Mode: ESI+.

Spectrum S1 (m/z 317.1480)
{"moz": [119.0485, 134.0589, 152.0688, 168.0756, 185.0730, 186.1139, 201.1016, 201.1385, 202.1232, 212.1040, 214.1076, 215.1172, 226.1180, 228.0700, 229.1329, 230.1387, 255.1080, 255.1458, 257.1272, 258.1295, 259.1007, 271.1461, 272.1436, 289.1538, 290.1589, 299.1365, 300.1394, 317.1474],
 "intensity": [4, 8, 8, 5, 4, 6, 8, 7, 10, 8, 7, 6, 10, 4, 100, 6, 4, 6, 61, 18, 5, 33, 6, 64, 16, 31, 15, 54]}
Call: Best ion formula, uncertain: C17H21N2O4+. A better scan would help confirm this. Retention 3.6 min.

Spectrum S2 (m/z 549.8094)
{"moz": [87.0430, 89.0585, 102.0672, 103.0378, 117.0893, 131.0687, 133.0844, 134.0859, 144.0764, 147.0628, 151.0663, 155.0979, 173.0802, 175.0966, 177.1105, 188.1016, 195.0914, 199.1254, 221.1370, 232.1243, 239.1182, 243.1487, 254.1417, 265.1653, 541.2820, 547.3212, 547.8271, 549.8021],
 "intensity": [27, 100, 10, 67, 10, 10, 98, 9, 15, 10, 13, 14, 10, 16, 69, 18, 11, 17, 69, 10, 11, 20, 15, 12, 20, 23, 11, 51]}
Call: Low-mass fragments fit 103.0378 C4H7O3+, 89.0585 C4H9O2+, 87.0430 C4H7O2+. Possible markers: 89.0585 (polyethylene glycol unit). Retention 3.6 min.

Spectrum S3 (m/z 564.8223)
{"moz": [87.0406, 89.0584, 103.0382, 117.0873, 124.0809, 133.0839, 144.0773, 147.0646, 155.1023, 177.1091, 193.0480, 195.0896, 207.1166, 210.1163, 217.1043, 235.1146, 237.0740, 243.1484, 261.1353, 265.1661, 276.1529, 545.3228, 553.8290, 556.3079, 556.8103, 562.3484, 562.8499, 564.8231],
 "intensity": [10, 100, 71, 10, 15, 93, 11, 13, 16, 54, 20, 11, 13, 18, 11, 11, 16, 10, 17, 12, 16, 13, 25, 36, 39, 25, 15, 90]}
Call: Low-mass fragments fit 103.0382 C4H7O3+, 89.0584 C4H9O2+. Possible markers: 89.0584 (polyethylene glycol unit). Retention 3.6 min.

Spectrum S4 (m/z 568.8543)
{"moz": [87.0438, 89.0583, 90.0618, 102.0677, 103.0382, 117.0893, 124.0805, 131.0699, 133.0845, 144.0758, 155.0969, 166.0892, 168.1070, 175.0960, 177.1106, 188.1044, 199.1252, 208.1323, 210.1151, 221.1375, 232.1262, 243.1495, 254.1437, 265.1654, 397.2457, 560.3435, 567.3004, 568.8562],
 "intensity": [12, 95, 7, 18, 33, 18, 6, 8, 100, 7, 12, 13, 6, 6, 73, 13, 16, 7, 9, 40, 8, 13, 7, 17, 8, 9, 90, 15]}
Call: Low-mass fragments fit 144.0758 C5H10N3O2+, 131.0699 C6H11O3+, 103.0382 C4H7O3+, 89.0583 C4H9O2+, 87.0438 C4H7O2+. Possible markers: 89.0583 (polyethylene glycol unit). Retention 3.6 min.

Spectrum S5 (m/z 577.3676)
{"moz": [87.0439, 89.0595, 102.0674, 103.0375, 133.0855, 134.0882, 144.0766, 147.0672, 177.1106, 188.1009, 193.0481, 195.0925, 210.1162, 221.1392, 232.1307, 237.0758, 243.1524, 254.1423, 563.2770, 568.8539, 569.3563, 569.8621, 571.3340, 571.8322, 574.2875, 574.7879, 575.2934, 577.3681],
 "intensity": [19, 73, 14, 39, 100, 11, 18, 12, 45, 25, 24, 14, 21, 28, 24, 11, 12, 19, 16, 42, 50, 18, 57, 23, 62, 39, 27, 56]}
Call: Low-mass fragments fit 133.0855 C6H13O3+, 103.0375 C4H7O3+, 89.0595 C4H9O2+, 87.0439 C4H7O2+. Possible markers: 133.0855 (polyethylene glycol unit), 89.0595 (polyethylene glycol unit). Retention 3.6 min.

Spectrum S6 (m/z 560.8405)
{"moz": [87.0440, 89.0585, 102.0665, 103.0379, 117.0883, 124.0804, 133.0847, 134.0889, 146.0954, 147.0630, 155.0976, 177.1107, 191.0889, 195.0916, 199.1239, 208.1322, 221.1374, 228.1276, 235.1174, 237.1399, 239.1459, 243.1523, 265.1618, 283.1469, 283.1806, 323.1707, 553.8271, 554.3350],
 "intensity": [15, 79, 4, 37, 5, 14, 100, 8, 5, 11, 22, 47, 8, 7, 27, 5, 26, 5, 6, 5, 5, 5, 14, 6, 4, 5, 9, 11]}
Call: Low-mass fragments fit 133.0847 C6H13O3+, 103.0379 C4H7O3+, 89.0585 C4H9O2+, 87.0440 C4H7O2+. Possible markers: 133.0847 (polyethylene glycol unit), 89.0585 (polyethylene glycol unit). Retention 3.6 min.

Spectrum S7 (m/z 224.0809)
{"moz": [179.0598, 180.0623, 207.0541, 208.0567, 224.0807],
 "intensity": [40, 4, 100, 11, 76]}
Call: [M+H]+ of C13H9N3O, probably phenazine-1-carboxamide, NC(=O)c1cccc2nc3ccccc3nc12. Class: Diazanaphthalenes. Retention 3.6 min.
Fragment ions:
179.0598 C12H7N2+
207.0541 C13H7N2O+
224.0807 precursor
Chance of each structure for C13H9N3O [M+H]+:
0.84 phenazine-1-carboxamide, NC(=O)c1cccc2nc3ccccc3nc12
0.16 something else

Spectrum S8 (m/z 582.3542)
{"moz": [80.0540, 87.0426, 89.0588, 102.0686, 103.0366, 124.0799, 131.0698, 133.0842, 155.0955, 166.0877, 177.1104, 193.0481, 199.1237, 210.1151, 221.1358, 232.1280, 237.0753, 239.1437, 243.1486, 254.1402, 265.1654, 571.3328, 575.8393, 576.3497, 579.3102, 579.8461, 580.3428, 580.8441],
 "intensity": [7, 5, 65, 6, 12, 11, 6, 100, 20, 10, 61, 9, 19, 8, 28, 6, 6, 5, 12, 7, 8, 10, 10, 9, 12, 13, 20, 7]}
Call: Low-mass fragments fit 131.0698 C6H11O3+, 89.0588 C4H9O2+. Possible markers: 89.0588 (polyethylene glycol unit). Formula candidates: C31H53NO7P+, score 0.20. Retention 3.6 min.

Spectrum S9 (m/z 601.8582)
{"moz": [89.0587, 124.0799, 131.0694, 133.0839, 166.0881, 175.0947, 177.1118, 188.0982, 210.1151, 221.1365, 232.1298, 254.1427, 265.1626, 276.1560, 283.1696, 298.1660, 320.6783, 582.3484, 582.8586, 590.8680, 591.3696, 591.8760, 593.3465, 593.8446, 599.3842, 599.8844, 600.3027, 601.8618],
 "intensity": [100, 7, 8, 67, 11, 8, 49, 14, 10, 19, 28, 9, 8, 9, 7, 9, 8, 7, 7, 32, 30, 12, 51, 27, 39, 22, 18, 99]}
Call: Low-mass fragments fit 131.0694 C6H11O3+, 89.0587 C4H9O2+. Possible markers: 89.0587 (polyethylene glycol unit). Retention 3.6 min.

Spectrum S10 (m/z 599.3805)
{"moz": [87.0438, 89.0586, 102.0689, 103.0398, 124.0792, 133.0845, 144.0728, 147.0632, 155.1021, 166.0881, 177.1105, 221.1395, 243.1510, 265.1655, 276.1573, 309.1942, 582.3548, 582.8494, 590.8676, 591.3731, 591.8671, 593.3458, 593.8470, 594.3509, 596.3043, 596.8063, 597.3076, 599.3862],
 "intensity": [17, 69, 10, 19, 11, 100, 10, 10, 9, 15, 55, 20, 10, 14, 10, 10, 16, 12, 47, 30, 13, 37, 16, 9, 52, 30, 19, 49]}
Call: Low-mass fragments fit 89.0586 C4H9O2+, 87.0438 C4H7O2+. Possible markers: 89.0586 (polyethylene glycol unit). Retention 3.6 min.

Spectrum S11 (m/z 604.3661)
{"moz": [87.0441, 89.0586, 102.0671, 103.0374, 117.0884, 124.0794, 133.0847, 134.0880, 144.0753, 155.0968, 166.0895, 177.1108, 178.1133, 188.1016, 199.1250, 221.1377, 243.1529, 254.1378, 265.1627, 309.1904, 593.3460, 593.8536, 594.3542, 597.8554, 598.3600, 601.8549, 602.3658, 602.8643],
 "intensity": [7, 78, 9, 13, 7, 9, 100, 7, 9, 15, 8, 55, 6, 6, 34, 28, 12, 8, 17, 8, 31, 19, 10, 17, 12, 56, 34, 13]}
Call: The ion is C30H54NO11+. A better scan would help confirm this. Retention 3.7 min.

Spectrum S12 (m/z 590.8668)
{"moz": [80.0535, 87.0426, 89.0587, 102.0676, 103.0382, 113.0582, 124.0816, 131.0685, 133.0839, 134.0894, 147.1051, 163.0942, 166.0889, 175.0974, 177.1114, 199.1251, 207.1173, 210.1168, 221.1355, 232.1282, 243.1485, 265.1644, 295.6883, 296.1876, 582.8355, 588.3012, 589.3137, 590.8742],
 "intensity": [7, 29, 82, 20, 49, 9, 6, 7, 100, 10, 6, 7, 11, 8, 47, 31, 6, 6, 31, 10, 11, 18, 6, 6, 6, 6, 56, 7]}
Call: Low-mass fragments fit 103.0382 C4H7O3+, 89.0587 C4H9O2+. Possible markers: 89.0587 (polyethylene glycol unit). Retention 3.7 min.

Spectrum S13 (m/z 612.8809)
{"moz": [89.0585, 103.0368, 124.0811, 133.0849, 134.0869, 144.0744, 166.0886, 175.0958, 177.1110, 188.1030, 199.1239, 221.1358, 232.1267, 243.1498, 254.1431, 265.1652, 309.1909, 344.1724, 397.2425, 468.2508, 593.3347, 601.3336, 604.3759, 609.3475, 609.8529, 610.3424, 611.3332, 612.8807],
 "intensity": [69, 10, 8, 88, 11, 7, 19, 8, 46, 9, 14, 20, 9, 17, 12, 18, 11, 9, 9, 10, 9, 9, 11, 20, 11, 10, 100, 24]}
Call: Low-mass fragments fit 133.0849 C6H13O3+, 89.0585 C4H9O2+. Possible markers: 133.0849 (polyethylene glycol unit), 89.0585 (polyethylene glycol unit). Retention 3.7 min.

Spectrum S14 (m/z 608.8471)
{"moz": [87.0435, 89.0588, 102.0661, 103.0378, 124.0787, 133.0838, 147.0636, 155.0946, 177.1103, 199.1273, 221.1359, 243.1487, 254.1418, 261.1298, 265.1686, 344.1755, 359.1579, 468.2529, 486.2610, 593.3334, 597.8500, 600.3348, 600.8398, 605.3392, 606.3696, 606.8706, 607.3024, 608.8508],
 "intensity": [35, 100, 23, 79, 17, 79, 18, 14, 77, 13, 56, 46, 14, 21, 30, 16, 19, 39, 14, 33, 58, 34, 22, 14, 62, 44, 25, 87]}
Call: Low-mass fragments fit 103.0378 C4H7O3+, 89.0588 C4H9O2+, 87.0435 C4H7O2+. Possible markers: 89.0588 (polyethylene glycol unit). Retention 3.7 min.

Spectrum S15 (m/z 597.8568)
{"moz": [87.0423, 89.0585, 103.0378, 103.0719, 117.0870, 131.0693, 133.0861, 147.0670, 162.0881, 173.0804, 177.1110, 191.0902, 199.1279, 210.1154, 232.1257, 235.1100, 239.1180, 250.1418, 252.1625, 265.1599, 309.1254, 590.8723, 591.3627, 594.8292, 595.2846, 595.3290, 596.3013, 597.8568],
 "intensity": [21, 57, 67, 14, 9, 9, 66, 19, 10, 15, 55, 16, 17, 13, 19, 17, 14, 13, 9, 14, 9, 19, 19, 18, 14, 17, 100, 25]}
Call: Low-mass fragments fit 131.0693 C6H11O3+, 103.0378 C4H7O3+, 89.0585 C4H9O2+. Possible markers: 89.0585 (polyethylene glycol unit). Retention 3.7 min.

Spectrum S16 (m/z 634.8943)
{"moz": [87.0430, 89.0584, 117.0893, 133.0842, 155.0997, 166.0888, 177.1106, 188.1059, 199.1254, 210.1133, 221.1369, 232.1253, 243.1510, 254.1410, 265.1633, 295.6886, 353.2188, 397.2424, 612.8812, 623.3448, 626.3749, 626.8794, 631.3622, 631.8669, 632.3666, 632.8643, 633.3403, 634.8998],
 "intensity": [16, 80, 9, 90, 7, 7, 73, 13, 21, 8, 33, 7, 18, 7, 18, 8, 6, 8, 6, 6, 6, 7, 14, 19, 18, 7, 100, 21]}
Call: Low-mass fragments fit 89.0584 C4H9O2+, 87.0430 C4H7O2+. Possible markers: 89.0584 (polyethylene glycol unit). Retention 3.7 min.

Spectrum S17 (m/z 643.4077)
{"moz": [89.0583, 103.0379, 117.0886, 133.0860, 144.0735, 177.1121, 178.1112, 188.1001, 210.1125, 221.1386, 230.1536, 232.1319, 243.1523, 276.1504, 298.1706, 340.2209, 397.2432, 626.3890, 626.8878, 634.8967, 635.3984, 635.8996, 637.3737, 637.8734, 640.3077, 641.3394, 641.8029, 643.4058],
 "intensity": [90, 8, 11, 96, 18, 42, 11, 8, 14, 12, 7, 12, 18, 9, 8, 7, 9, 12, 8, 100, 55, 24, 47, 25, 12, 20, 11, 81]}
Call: Low-mass fragments fit 103.0379 C4H7O3+, 89.0583 C4H9O2+. Possible markers: 89.0583 (polyethylene glycol unit). Retention 3.7 min.

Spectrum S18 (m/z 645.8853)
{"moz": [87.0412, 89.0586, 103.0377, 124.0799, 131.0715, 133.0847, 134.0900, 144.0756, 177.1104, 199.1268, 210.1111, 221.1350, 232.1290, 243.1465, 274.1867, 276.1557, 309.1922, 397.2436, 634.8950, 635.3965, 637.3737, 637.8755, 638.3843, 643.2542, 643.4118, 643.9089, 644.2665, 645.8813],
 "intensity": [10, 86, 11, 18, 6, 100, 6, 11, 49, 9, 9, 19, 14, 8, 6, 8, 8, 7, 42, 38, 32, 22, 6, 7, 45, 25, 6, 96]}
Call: Low-mass fragments fit 144.0756 C5H10N3O2+, 133.0847 C6H13O3+, 103.0377 C4H7O3+, 89.0586 C4H9O2+. Possible markers: 133.0847 (polyethylene glycol unit), 89.0586 (polyethylene glycol unit). Retention 3.7 min.

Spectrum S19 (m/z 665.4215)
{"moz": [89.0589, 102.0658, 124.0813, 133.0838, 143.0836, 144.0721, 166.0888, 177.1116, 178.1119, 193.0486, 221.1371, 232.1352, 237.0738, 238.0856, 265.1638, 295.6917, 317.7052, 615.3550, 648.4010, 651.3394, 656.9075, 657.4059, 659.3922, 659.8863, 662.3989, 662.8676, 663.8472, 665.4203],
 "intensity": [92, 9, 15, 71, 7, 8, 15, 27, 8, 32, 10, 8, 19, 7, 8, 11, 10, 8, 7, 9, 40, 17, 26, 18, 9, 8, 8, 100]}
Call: Best ion formula, uncertain: C32H66KO11+. A better scan would help confirm this. Retention 3.7 min.
Fragment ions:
89.0589 C4H9O2+
133.0838 C6H13O3+
143.0836 C11H11+
177.1116 C8H17O4+
193.0486 C10H9O4+
221.1371 C10H21O5+
237.0738 C12H13O5+
665.4203 precursor
Chance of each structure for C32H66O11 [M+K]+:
0.24 CCCCCCCCCCCCOCCOCCOCCOCCOCCOCCOCCOCCOCCOCCO
0.76 something else

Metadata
Sample origin: Homo sapiens
Acquired on: maXis impact HD
Study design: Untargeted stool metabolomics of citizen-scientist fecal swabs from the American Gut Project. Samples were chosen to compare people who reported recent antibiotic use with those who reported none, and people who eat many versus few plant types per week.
Extract: 90% ethanol-water
Material: stool (fecal swab)
Method: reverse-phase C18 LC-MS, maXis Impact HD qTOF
Study: American Gut Phase 1 - Metabolomics
Keywords: human, stool, fecal, metabolome
